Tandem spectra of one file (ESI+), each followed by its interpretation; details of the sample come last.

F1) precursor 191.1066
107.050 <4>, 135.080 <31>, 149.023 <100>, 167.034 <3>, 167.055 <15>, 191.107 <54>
Composition C12H15O2+; not identified further. This ion alone may not settle the call. Some main peaks are unassigned, so the spectrum may be mixed. RT = 233 s

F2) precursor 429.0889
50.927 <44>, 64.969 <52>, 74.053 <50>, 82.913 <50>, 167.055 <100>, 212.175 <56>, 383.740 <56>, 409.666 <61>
Likely siloxane background ion. This scan alone may not settle the call. RT = 233 s

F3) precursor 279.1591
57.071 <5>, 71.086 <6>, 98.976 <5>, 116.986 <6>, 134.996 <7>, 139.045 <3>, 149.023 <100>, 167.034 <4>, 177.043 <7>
[M+H]+ of C16H22O4; best candidate, uncertain: MEHP, CCCCC(CC)COC(=O)c1ccccc1C(=O)O. Likely class: Benzene and substituted derivatives. RT = 234 s.
Candidates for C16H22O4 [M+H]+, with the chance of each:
  0.55 MEHP, CCCCC(CC)COC(=O)c1ccccc1C(=O)O
  0.08 Dibutyl phthalate, CCCCOC(=O)c1ccccc1C(=O)OCCCC
  0.06 Octyl hydrogen phthalate, CCCCCCCCOC(=O)c1ccccc1C(=O)O
  0.04 Diisobutyl phthalate, CC(C)COC(=O)c1ccccc1C(=O)OCC(C)C
  0.27 something else

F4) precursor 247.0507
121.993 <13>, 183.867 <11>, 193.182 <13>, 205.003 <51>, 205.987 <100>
Likely metal adduct ion. RT = 235 s

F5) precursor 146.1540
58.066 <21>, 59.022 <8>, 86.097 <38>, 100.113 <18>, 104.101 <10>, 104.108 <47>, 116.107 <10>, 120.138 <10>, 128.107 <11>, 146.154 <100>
Losses from the precursor: C3H6 to 104.108, C2H6O to 100.113. Likely formula C8H19NO ([M+H]+, ion C8H20NO+). RT = 235 s.
Candidates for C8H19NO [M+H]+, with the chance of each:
  0.31 N-ethyl-N-propylpropan-1-amine oxide, CCC[N+]([O-])(CC)CCC
  0.06 CCCC[N+](C)([O-])CCC (in silico)
  0.63 something else

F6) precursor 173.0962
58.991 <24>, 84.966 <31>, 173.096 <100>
Best ion formula, uncertain: C12H13O+. This scan alone may not settle the call. RT = 235 s

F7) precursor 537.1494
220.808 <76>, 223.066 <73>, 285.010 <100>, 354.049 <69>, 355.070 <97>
Likely siloxane background ion. This scan alone may not settle the call. RT = 235 s

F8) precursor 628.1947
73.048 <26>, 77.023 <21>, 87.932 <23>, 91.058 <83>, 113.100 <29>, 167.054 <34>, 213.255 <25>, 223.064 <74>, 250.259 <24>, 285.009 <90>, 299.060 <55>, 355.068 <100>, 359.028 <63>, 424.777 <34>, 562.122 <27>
Likely siloxane background ion. RT = 236 s

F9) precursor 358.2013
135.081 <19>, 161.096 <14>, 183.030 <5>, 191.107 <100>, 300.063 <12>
[M+NH4]+ of C21H24O4, probably Bisphenol A diglycidyl ether, CC(C)(c1ccc(OCC2CO2)cc1)c1ccc(OCC2CO2)cc1. Likely class: Benzene and substituted derivatives. RT = 237 s.
Candidates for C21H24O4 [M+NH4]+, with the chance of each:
  0.89 Bisphenol A diglycidyl ether, CC(C)(c1ccc(OCC2CO2)cc1)c1ccc(OCC2CO2)cc1
  0.11 something else

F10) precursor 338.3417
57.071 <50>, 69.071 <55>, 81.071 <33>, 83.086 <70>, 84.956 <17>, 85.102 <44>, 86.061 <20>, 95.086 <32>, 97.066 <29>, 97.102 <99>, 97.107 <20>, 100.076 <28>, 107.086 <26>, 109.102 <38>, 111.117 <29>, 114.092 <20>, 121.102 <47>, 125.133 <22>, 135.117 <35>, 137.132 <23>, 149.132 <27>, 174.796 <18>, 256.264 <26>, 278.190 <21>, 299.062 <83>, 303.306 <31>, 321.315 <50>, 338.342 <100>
Losses from the precursor: NH3 to 321.315. Likely the lipid FA 22:1 amide (C22H43NO, [M+H]+). RT = 237 s

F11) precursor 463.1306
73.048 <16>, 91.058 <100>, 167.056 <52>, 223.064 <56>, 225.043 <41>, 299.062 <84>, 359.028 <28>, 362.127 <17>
Best ion formula, uncertain: C23H22F3N2O3S+. Likely class: Organooxygen compounds. RT = 237 s

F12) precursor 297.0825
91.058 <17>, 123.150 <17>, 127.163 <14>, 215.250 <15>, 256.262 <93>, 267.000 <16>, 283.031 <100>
Likely metal adduct ion. RT = 237 s

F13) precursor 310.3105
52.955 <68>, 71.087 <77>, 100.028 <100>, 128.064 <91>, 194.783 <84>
Best ion formula, uncertain: C20H40NO+. Some main peaks are unassigned, so the spectrum may be mixed. RT = 238 s

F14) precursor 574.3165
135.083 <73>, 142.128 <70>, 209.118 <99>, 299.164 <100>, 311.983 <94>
Best ion formula, uncertain: C35H44NO6+. This spectrum alone may not be enough to confirm it. Some main peaks are unassigned, so the spectrum may be mixed. RT = 238 s

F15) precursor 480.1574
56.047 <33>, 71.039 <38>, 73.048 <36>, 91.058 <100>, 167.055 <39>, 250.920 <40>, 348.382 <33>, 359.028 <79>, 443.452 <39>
Likely siloxane background ion. RT = 239 s

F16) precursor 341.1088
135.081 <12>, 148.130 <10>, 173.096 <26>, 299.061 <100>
Likely siloxane background ion. RT = 239 s

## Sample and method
Source: Homo sapiens
Instrument: Thermo Scientific Q Exactive Orbitrap
Sample metadata: time: 6 months after transplantation; clinical group: secondary progressive multiple sclerosis; treatment: intracerebroventricular transplantation of allogeneic neural stem cells; method: lipidomics positive mode; material: cerebrospinal fluid; time group: FU6
Data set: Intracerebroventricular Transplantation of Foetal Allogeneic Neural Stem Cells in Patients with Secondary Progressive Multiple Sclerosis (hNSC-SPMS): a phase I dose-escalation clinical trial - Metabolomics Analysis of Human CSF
